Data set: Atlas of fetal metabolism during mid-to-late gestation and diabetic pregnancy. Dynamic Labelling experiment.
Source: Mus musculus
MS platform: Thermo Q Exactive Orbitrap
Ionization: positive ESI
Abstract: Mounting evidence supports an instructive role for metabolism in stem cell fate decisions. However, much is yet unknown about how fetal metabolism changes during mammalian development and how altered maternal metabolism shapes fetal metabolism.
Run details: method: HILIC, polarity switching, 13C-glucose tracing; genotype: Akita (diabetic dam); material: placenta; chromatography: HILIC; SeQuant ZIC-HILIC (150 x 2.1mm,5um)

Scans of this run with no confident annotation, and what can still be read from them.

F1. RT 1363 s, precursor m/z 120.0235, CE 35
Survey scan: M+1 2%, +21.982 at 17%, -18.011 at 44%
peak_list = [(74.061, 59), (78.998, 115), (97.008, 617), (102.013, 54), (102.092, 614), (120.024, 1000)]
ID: No confident formula. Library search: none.

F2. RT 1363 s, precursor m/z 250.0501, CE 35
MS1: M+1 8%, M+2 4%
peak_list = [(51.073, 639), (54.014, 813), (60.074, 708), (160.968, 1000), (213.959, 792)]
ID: Composition C7H17KNO4S+; not identified further. This ion alone may not settle the call. Much of the strong signal is not assigned to this ion.

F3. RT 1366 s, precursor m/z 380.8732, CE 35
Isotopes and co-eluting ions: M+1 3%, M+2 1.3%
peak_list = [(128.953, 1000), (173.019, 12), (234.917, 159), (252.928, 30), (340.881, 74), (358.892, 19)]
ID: Reads as inorganic or metal-containing ion.

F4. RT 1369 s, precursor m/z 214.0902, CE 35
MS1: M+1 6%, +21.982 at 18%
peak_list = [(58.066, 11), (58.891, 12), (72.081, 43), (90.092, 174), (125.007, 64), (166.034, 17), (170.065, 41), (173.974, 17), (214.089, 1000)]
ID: Ion formula probably C7H18NO4S+. The selected precursor is its M+2 isotope peak.

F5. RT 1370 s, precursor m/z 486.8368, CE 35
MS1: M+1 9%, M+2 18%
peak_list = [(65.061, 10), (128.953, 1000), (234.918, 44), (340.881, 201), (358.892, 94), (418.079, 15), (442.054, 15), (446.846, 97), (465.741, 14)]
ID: Reads as inorganic or metal-containing ion.

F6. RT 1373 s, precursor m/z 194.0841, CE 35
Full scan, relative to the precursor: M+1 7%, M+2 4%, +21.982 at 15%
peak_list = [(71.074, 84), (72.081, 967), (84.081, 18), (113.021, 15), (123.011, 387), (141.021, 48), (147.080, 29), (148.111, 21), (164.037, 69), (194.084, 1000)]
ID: Ion formula probably C7H16NO3S+.
Annotated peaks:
  m/z 194.084 C7H16NO3S+ precursor
  m/z 164.037 C5H10NO3S+ (loss of C2H6)
  m/z 123.011 C3H7O3S+ (loss of C4H9N)
  m/z 72.081 C4H10N+ (loss of C3H6O3S)

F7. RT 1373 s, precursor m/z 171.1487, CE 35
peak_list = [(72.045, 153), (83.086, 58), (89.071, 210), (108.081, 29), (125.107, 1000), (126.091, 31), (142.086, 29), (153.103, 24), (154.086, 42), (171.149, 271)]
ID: C9H19N2O+; most likely C9H18N2O as [M+H]+. No structure assigned. The spectrum may be mixed.
Annotated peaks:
  m/z 171.149 C9H19N2O+ precursor
  m/z 125.107 C7H13N2+ (loss of C2H6O)
  m/z 89.071 C3H9N2O+ (loss of C6H10)
  m/z 83.086 C6H11+ (loss of C3H8N2O)
  m/z 72.045 C3H6NO+ (loss of C6H13N)

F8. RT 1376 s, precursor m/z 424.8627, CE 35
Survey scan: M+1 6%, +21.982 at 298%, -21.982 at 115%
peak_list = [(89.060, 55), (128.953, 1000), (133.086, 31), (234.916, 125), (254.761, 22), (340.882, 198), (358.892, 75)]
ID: Reads as inorganic or metal-containing ion.

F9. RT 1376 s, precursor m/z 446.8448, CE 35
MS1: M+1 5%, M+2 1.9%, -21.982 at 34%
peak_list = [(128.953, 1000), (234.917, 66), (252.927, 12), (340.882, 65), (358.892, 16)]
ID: Reads as inorganic or metal-containing ion.

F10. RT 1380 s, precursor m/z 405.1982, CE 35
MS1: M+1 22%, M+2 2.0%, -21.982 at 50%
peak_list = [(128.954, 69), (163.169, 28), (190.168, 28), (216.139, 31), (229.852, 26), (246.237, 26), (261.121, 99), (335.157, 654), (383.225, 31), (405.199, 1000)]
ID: Formula candidates: C19H30N2NaO6+ (score 0.10, explains 57%). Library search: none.

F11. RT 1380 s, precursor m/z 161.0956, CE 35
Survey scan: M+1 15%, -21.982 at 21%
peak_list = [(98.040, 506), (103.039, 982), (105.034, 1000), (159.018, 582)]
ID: Ion formula probably C11H13O+. Much of the strong signal is not assigned to this ion.

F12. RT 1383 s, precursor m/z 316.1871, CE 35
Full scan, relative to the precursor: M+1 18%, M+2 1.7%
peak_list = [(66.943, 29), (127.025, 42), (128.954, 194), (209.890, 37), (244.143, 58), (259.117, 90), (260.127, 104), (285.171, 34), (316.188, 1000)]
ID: Ion formula probably C17H27NNaO3+. This scan alone may not settle the call.
Chance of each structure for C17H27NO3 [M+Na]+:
  Dihydrobunolol, CC(C)(C)NCC(O)COc1cccc2c1CCCC2O: 0.27
  CC(C)(C)OC(=O)C(N)Cc1ccc(OC(C)(C)C)cc1: 0.03
  not listed: 0.70
Annotated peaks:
  m/z 316.188 C17H27NNaO3+ precursor
  m/z 285.171 C16H24NNaO2+•
  m/z 260.127 C13H19NNaO3+ (loss of C4H8)
  m/z 259.117 C13H18NNaO3+•
  m/z 244.143 C14H21NaO2+•

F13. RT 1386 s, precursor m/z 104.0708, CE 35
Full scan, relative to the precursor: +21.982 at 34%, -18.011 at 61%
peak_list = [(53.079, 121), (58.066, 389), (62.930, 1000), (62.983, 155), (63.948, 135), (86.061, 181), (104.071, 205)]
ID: Composition C4H10NO2+; not identified further. This scan alone may not settle the call. Much of the strong signal is not assigned to this ion.

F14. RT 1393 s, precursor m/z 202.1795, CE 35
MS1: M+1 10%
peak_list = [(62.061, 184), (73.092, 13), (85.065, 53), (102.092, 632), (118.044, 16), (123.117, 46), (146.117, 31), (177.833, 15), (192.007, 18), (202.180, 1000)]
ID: [M+H]+ of C11H23NO2; best candidate, uncertain: 4-Hydroxy-1-(2-hydroxyethyl)-2,2,6,6-tetramethylpiperidine, CC1(C)CC(O)CC(C)(C)N1CCO.
Chance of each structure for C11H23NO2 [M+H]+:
  4-Hydroxy-1-(2-hydroxyethyl)-2,2,6,6-tetramethylpiperidine, CC1(C)CC(O)CC(C)(C)N1CCO: 0.52
  1-(2-hydroxyethyl)-2,2,5,6-tetramethylpiperidin-4-ol, CC1C(O)CC(C)(C)N(CCO)C1C: 0.04
  1-(2-hydroxyethyl)-2,2,5,5-tetramethylpiperidin-4-ol, CC1(C)CN(CCO)C(C)(C)CC1O: 0.04
  not listed: 0.40
Annotated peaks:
  m/z 202.180 C11H24NO2+ precursor
  m/z 146.117 C7H16NO2+ (loss of C4H8)
  m/z 123.117 C9H15+ (loss of C2H9NO2)
  m/z 102.092 C5H12NO+ (loss of C6H12O)
  m/z 85.065 C5H9O+ (loss of C6H15NO)
  m/z 62.061 C2H8NO+ (loss of C9H16O)

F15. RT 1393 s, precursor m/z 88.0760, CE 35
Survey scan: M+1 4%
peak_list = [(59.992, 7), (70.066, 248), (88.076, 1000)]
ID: C4H10NO+; most likely C4H9NO as [M+H]+. No structure assigned. This scan alone may not settle the call.
Chance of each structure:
  2-(1-Aziridinyl)ethanol, OCCN1CC1 as [M+H]+: 0.16
  Morpholine, C1COCCN1 as [M+H]+: 0.06
  Diethanolamine, OCCNCCO as [M+H-H2O]+: 0.05
  pyrrolidin-3-ol, OC1CCNC1 as [M+H]+: 0.03
  not listed: 0.70
Annotated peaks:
  m/z 88.076 C4H10NO+ precursor
  m/z 70.066 C4H8N+ (loss of H2O)

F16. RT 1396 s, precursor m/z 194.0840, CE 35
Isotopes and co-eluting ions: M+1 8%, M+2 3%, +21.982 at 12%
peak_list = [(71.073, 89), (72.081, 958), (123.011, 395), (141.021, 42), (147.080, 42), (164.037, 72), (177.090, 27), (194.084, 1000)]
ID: Ion formula probably C7H16NO3S+.
Annotated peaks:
  m/z 194.084 C7H16NO3S+ precursor
  m/z 164.037 C5H10NO3S+ (loss of C2H6)
  m/z 123.011 C3H7O3S+ (loss of C4H9N)
  m/z 72.081 C4H10N+ (loss of C3H6O3S)

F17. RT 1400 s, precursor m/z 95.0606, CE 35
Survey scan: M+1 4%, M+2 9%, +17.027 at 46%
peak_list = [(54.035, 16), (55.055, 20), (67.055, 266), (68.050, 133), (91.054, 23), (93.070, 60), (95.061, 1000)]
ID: C5H7N2+; most likely C5H6N2 as [M+H]+. No structure assigned.

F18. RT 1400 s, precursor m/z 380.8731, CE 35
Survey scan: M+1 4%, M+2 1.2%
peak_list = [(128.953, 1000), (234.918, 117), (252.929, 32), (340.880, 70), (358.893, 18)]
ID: Reads as inorganic or metal-containing ion.

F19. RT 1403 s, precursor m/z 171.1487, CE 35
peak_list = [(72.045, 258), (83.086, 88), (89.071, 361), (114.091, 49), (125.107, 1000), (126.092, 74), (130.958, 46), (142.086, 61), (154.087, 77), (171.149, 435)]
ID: C9H19N2O+; most likely C9H18N2O as [M+H]+. No structure assigned. The spectrum may be mixed.
Annotated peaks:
  m/z 171.149 C9H19N2O+ precursor
  m/z 126.092 C7H12NO+ (loss of C2H7N)
  m/z 125.107 C7H13N2+ (loss of C2H6O)
  m/z 114.091 C6H12NO+ (loss of C3H7N)
  m/z 89.071 C3H9N2O+ (loss of C6H10)
  m/z 83.086 C6H11+ (loss of C3H8N2O)
  m/z 72.045 C3H6NO+ (loss of C6H13N)

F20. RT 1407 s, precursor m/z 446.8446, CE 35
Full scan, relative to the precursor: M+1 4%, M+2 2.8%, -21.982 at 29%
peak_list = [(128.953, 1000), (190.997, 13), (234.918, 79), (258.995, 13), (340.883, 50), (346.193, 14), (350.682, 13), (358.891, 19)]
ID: Reads as inorganic or metal-containing ion.

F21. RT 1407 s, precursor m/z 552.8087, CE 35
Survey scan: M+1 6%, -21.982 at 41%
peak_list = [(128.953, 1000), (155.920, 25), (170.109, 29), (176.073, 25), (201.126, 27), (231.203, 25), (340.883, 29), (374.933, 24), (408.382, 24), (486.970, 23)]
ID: Reads as inorganic or metal-containing ion.

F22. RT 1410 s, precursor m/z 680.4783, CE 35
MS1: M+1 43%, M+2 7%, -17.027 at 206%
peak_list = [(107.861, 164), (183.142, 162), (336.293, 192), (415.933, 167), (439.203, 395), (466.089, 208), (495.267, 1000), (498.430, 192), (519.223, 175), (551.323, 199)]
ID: Composition C42H67NO4P+; not identified further. This ion alone may not settle the call.

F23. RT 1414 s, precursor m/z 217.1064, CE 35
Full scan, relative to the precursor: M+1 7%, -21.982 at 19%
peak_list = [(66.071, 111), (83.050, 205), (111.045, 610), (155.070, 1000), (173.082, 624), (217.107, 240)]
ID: C10H17O5+; most likely C10H16O5 as [M+H]+. No structure assigned.
Chance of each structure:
  Lactone G (AA-DEG), O=C1CCCCC(=O)OCCOCCO1 as [M+H]+: 0.30
  bis(2-hydroxyethyl) hexanedioate, O=C(CCCCC(=O)OCCO)OCCO as [M+H-H2O]+: 0.17
  not listed: 0.53
Annotated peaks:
  m/z 217.107 C10H17O5+ precursor
  m/z 155.070 C8H11O3+ (loss of C2H6O2)
  m/z 111.045 C6H7O2+ (loss of C4H10O3)
  m/z 83.050 C5H7O+ (loss of C5H10O4)

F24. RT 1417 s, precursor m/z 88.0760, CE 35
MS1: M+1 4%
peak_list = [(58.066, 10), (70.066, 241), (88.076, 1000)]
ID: C4H10NO+; most likely C4H9NO as [M+H]+. No structure assigned. This scan alone may not settle the call.
Chance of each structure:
  2-(1-Aziridinyl)ethanol, OCCN1CC1 as [M+H]+: 0.16
  Morpholine, C1COCCN1 as [M+H]+: 0.06
  Diethanolamine, OCCNCCO as [M+H-H2O]+: 0.05
  pyrrolidin-3-ol, OC1CCNC1 as [M+H]+: 0.03
  not listed: 0.70
Annotated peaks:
  m/z 88.076 C4H10NO+ precursor
  m/z 70.066 C4H8N+ (loss of H2O)
  m/z 58.066 C3H8N+ (loss of CH2O)

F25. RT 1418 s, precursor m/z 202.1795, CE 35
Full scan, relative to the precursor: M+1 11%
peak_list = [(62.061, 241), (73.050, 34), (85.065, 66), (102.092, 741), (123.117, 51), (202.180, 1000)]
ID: [M+H]+ of C11H23NO2; best candidate, uncertain: 4-Hydroxy-1-(2-hydroxyethyl)-2,2,6,6-tetramethylpiperidine, CC1(C)CC(O)CC(C)(C)N1CCO.
Chance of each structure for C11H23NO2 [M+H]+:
  4-Hydroxy-1-(2-hydroxyethyl)-2,2,6,6-tetramethylpiperidine, CC1(C)CC(O)CC(C)(C)N1CCO: 0.52
  1-(2-hydroxyethyl)-2,2,5,6-tetramethylpiperidin-4-ol, CC1C(O)CC(C)(C)N(CCO)C1C: 0.04
  1-(2-hydroxyethyl)-2,2,5,5-tetramethylpiperidin-4-ol, CC1(C)CN(CCO)C(C)(C)CC1O: 0.04
  not listed: 0.40
Annotated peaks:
  m/z 202.180 C11H24NO2+ precursor
  m/z 123.117 C9H15+ (loss of C2H9NO2)
  m/z 102.092 C5H12NO+ (loss of C6H12O)
  m/z 85.065 C5H9O+ (loss of C6H15NO)
  m/z 62.061 C2H8NO+ (loss of C9H16O)

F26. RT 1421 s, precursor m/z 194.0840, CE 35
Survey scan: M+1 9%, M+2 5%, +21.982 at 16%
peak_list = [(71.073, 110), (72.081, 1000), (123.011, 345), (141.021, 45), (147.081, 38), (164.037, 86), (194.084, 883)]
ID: Ion formula probably C7H16NO3S+.
Annotated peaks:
  m/z 194.084 C7H16NO3S+ precursor
  m/z 164.037 C5H10NO3S+ (loss of C2H6)
  m/z 123.011 C3H7O3S+ (loss of C4H9N)
  m/z 72.081 C4H10N+ (loss of C3H6O3S)

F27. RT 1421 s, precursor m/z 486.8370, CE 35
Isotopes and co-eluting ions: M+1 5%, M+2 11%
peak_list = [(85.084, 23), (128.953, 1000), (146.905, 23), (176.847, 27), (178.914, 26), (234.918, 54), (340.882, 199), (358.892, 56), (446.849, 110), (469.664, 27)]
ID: Reads as inorganic or metal-containing ion.

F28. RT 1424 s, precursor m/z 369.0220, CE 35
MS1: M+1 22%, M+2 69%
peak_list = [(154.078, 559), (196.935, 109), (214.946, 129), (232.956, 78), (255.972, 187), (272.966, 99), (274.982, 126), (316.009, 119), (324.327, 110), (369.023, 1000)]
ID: Formula candidates: C16H15Cl2N2O2S+ (score 0.35, explains 73%). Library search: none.

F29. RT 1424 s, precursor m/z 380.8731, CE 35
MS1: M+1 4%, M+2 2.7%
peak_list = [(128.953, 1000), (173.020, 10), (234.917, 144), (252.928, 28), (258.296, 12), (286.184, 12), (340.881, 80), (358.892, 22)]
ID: Reads as inorganic or metal-containing ion.

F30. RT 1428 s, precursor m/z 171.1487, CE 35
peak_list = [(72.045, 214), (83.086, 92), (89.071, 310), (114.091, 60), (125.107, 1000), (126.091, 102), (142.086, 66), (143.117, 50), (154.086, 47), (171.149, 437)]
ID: C9H19N2O+; most likely C9H18N2O as [M+H]+. No structure assigned. The spectrum may be mixed.
Annotated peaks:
  m/z 171.149 C9H19N2O+ precursor
  m/z 126.091 C7H12NO+ (loss of C2H7N)
  m/z 125.107 C7H13N2+ (loss of C2H6O)
  m/z 114.091 C6H12NO+ (loss of C3H7N)
  m/z 89.071 C3H9N2O+ (loss of C6H10)
  m/z 83.086 C6H11+ (loss of C3H8N2O)
  m/z 72.045 C3H6NO+ (loss of C6H13N)

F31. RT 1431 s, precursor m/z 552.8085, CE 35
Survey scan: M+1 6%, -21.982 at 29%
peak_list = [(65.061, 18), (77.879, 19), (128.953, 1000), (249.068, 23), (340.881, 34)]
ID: Reads as inorganic or metal-containing ion.

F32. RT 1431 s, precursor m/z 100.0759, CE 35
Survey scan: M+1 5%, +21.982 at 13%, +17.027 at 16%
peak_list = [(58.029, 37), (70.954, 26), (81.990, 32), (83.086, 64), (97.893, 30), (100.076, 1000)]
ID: Ion formula probably C5H10NO+. Possibly formed in the source.

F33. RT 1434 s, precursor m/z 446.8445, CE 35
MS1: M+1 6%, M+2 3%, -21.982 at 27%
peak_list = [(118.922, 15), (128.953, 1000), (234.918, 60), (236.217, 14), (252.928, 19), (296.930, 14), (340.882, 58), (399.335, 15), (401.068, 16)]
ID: Reads as inorganic or metal-containing ion.

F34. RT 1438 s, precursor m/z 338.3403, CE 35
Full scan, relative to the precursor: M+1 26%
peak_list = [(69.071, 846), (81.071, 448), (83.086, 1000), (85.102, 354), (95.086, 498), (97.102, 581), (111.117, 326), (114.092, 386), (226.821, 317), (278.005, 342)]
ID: Probably FA 22:1 amide, C22H43NO, as [M+H]+.
Annotated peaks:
  m/z 114.092 C6H12NO+
  m/z 111.117 C8H15+
  m/z 97.102 C7H13+
  m/z 95.086 C7H11+
  m/z 85.102 C6H13+
  m/z 83.086 C6H11+
  m/z 81.071 C6H9+
  m/z 69.071 C5H9+
